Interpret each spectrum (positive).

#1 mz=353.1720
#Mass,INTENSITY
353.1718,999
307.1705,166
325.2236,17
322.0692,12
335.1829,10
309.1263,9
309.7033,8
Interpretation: Ion formula C20H26NaO4+; adduct and structure open. This ion alone may not settle the call. Retention time: 5.4 min.

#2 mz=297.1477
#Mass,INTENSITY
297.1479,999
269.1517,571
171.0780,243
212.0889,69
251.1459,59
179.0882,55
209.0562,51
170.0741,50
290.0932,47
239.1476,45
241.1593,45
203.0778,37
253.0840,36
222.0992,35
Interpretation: Ion formula probably C19H21O3+. Retention time: 5.3 min.
Annotated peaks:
  297.1479 precursor
  269.1517 C18H21O2+ loss of CO
  253.0840 C16H13O3+ loss of C3H8
  241.1593 C17H21O+ loss of C2O2

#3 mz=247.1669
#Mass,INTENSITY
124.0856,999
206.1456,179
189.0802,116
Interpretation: Ion formula probably C12H19N6+. This scan alone may not settle the call. Retention time: 4.6 min.
Annotated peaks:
  124.0856 C6H10N3+

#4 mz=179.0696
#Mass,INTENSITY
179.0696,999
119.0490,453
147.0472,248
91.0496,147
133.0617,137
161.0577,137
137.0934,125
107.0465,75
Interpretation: Ion formula C10H11O3+; adduct and structure open. This scan alone may not settle the call. Retention time: 2.9 min.

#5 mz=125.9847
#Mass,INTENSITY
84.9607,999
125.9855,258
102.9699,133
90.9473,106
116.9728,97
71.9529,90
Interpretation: Reads as inorganic or metal-containing ion. Retention time: 1.0 min.

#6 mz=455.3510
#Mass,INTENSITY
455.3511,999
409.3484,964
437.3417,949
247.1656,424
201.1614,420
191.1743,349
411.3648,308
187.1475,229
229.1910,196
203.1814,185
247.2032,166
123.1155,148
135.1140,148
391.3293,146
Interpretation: Ion formula C30H47O3+; adduct and structure open. Retention time: 5.6 min.

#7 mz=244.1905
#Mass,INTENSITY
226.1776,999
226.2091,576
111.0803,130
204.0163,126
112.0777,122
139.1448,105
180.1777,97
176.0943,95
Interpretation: Ion formula probably C13H26NO3+. This scan alone may not settle the call. Retention time: 4.0 min.

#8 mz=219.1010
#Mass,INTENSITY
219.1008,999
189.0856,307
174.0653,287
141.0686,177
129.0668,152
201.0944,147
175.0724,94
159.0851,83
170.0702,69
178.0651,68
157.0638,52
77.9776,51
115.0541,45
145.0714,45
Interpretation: Ion formula C13H15O3+; adduct and structure open. This scan alone may not settle the call. Retention time: 3.2 min.

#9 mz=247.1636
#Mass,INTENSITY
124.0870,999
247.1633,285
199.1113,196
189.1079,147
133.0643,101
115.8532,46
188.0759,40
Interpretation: Possibly a dimer of the ion at 124.0870. Tentative formulas, best first: C11H23N2O4+ (score 0.10, explains 51%). Retention time: 5.3 min.

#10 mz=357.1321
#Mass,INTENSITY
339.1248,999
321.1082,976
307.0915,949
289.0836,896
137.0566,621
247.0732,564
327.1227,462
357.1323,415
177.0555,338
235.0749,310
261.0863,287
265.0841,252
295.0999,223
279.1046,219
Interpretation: Ion C20H21O6+, likely [M+H]+ of C20H20O6; structure open. Retention time: 3.7 min.

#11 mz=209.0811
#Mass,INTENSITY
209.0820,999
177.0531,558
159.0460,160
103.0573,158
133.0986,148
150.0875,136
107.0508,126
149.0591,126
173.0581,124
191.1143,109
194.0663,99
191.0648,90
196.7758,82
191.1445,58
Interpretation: Ion C11H13O4+, likely [M+H]+ of C11H12O4; structure open. Retention time: 2.9 min.

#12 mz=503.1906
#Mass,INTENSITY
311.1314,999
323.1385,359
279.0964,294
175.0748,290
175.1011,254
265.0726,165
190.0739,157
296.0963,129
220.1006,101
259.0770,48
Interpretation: Ion formula C26H31O10+; adduct and structure open. This scan alone may not settle the call. Retention time: 2.7 min.

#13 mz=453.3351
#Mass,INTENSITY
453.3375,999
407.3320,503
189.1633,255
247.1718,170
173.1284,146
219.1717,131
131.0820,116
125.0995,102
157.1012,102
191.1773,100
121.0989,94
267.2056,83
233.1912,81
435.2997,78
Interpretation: Ion formula C30H45O3+; adduct and structure open. Retention time: 5.0 min.

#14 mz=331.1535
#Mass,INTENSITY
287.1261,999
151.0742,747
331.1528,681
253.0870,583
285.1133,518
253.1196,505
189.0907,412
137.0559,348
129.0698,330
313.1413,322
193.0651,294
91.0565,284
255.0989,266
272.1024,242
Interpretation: Ion formula C19H23O5+; adduct and structure open. This scan alone may not settle the call. Retention time: 2.7 min.

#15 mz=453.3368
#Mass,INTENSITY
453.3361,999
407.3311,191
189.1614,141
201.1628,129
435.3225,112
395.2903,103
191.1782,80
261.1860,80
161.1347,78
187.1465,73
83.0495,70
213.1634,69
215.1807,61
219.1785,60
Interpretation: [M+H-H2O]+ of C30H46O4; best candidate, uncertain: C=C(C)C1CCC2(C(=O)O)CCC3(C)C(CCC4C5(C)CCC(=O)C(C)(C)C5C(O)CC43C)C12. Retention time: 5.4 min.
Annotated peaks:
  453.3361 precursor
  435.3225 C30H43O2+ loss of H2O
  407.3311 C29H43O+ loss of CH2O2
  261.1860 C17H25O2+
  213.1634 C16H21+
  201.1628 C15H21+
  191.1782 C14H23+
  187.1465 C14H19+
  83.0495 C5H7O+
Chance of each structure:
  C=C(C)C1CCC2(C(=O)O)CCC3(C)C(CCC4C5(C)CCC(=O)C(C)(C)C5C(O)CC43C)C12 as [M+H-H2O]+: 52%
  Zizyberanalic acid, C=C(C)C1CCC2(C(=O)O)CCC3(C)C(CCC4C5(C)C(C=O)C(O)C(C)(C)C5CCC43C)C12 as [M+H-H2O]+: 10%
  C=C(C)C1CCC2(C(=O)O)CCC3(C)C(CCC4C5(C)CCC(=O)C(C)(CO)C5CCC43C)C12 as [M+H-H2O]+: 9%
  CC1CCC23CCC4(C)C5(C)CCC6C(C)(C)C(=O)CCC6(C)C5C=CC4(OC2=O)C3C1C as [M+H]+: 4%
  other: 25%

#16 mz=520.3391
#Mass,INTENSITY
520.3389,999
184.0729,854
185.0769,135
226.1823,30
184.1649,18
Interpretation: Likely the lipid LPC 18:2 (C26H50NO7P, [M+H]+). Retention time: 5.5 min.
Annotated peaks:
  520.3389 precursor
  184.0729 C5H15NO4P+

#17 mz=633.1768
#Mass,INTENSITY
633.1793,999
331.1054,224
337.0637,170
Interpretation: Ion formula C28H34NaO15+; adduct and structure open. This scan alone may not settle the call. Retention time: 3.0 min.

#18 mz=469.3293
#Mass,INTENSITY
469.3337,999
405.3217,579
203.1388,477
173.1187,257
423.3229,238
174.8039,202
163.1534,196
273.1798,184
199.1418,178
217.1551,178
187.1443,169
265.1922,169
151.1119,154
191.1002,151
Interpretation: Ion formula probably C30H45O4+. Much of the strong signal is not assigned to this ion. Retention time: 4.3 min.

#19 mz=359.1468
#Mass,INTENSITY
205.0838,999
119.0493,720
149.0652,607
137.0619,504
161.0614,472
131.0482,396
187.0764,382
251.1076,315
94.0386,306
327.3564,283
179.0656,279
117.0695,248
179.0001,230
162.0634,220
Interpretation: Ion formula C20H23O6+; adduct and structure open. This scan alone may not settle the call. Much of the strong signal is not assigned to this ion. Retention time: 2.8 min.

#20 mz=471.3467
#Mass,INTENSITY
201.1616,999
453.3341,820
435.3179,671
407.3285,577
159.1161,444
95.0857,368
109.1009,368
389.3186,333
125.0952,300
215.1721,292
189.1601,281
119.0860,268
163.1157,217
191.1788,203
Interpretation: Ion formula C30H47O4+; adduct and structure open. Retention time: 5.4 min.

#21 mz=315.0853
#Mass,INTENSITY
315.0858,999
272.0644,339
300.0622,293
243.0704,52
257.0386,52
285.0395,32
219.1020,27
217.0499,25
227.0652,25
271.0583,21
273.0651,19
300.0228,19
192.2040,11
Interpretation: Ion formula probably C17H15O6+. This scan alone may not settle the call. Retention time: 4.8 min.

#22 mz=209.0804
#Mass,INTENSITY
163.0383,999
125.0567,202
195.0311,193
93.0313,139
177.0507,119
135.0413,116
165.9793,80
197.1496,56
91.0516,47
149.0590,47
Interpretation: [M+H]+ of C11H12O4; best candidate, uncertain: Ethyl caffeate, CCOC(=O)C=Cc1ccc(O)c(O)c1. Likely class: Cinnamic acids and derivatives. Retention time: 3.6 min.
Annotated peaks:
  163.0383 C9H7O3+ loss of C2H6O
  149.0590 C9H9O2+ loss of C2H4O2
Chance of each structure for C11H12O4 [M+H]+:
  Ethyl caffeate, CCOC(=O)C=Cc1ccc(O)c(O)c1: 53%
  ethyl 3-(2,6-dihydroxyphenyl)prop-2-enoate, CCOC(=O)C=Cc1c(O)cccc1O: 4%
  other: 43%

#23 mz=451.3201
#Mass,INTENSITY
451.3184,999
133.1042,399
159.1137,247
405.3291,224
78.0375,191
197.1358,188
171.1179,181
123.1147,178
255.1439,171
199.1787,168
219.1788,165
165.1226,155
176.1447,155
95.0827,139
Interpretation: Ion formula C30H43O3+; adduct and structure open. This scan alone may not settle the call. Much of the strong signal is not assigned to this ion. Retention time: 5.2 min.

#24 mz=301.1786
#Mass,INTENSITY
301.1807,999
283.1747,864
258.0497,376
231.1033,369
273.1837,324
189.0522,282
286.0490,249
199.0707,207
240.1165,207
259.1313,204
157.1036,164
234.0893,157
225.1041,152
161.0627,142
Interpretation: Ion formula C19H25O3+; adduct and structure open. This scan alone may not settle the call. Retention time: 4.3 min.

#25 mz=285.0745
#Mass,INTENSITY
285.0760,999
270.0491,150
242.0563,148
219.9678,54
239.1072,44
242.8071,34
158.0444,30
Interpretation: Ion C16H13O5+, likely [M+H]+ of C16H12O5; structure open. Retention time: 4.6 min.

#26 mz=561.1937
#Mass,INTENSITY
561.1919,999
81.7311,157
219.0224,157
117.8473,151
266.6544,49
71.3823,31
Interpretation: Ion formula probably C26H34NaO12+. This scan alone may not settle the call. Retention time: 2.3 min.

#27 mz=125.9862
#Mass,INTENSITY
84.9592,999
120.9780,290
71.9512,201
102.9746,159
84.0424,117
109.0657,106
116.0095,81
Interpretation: Probably not a sample metabolite as such: calcium adduct ion, CaC3H4NO2+. Retention time: 0.9 min.

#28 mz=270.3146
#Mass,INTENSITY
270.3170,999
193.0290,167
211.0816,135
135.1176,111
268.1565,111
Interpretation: Ion formula probably C18H40N+. Retention time: 5.4 min.

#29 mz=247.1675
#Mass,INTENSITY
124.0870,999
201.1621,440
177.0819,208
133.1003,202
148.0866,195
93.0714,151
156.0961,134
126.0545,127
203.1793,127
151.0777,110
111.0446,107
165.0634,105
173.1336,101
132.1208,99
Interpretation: Ion formula probably C16H23O2+. This scan alone may not settle the call. Retention time: 5.7 min.
Annotated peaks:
  203.1793 C15H23+ loss of CO2
  201.1621 C15H21+ loss of CH2O2
  133.1003 C10H13+
  111.0446 C6H7O2+

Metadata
Species: Rosmarinus officinalis
Mass spectrometer: Maxis II qTOF
Study design: 3D molecular cartography of a rosemary plant, mapping metabolite distribution across plant zones and organs (leaf, stem, flower). Samples were taken from numbered zones of one plant, with solvent blanks included.
Run details: material: stem; setting: plant zone 5; method: Maxis II qTOF
Project: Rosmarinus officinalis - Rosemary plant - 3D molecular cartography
Keywords: Rosmary, 3d molecular cartography
Accession: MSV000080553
